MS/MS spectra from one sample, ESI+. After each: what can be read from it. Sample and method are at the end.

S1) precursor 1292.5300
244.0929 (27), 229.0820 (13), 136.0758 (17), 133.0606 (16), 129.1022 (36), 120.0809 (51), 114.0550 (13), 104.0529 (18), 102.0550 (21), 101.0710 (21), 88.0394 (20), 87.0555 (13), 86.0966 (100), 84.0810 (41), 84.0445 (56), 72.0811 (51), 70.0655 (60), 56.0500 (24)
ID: Fragments with one fitting formula: 136.0758 C8H10NO+, 129.1022 C6H13N2O+, 120.0809 C8H10N+, 114.0550 C5H8NO2+, 102.0550 C4H8NO2+, 101.0710 C4H9N2O+, 88.0394 C3H6NO2+, 87.0555 C3H7N2O+, 86.0966 C5H12N+, 84.0810 C5H10N+, 84.0445 C4H6NO+, 72.0811 C4H10N+, 70.0655 C4H8N+, 56.0500 C3H6N+. Retention 4.8 min.

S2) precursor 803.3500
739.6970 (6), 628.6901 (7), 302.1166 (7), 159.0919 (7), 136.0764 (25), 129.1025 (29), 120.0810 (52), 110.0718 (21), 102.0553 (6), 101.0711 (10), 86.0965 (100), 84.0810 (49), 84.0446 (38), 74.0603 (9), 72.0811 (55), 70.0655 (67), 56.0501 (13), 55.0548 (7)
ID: Fragments with one fitting formula: 159.0919 C10H11N2+, 136.0764 C8H10NO+, 129.1025 C6H13N2O+, 120.0810 C8H10N+, 102.0553 C4H8NO2+, 101.0711 C4H9N2O+, 86.0965 C5H12N+, 84.0810 C5H10N+, 84.0446 C4H6NO+, 74.0603 C3H8NO+, 72.0811 C4H10N+, 70.0655 C4H8N+, 56.0501 C3H6N+, 55.0548 C4H7+. Retention 5.1 min.

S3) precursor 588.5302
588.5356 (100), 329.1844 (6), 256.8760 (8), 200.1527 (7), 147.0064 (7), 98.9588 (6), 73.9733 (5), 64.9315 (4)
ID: Best ion formula, uncertain: C36H71NNaO3+. Another ion of the same compound would help confirm this. Retention 11.3 min.

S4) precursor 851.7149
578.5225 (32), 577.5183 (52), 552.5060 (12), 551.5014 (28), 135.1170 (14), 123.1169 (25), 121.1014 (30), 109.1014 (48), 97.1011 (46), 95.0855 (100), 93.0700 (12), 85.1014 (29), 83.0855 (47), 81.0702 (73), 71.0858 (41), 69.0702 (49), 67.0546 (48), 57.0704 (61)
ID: Ion C53H96NaO6+, likely [M+Na]+ of C53H96O6; structure open. Likely class: Glycerolipids. Retention 10.1 min.
Peak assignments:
- 57.0704 C4H9+
- 67.0546 C5H7+
- 69.0702 C5H9+
- 71.0858 C5H11+
- 81.0702 C6H9+
- 83.0855 C6H11+
- 85.1014 C6H13+
- 93.0700 C7H9+
- 95.0855 C7H11+
- 97.1011 C7H13+
- 109.1014 C8H13+
- 121.1014 C9H13+
- 123.1169 C9H15+
- 135.1170 C10H15+
- 551.5014 C33H68NaO4+

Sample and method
Species: Mus musculus
Mass spectrometer: Q Exactive
Study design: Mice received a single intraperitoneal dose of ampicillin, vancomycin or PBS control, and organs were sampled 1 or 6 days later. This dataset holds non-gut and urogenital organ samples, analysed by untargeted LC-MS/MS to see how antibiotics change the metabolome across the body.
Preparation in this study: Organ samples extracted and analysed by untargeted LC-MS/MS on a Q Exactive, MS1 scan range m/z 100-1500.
Material: brain
Sex: female
Project: ABX 3D Mouse Plates 22-28
Keywords: 3DMouse
MassIVE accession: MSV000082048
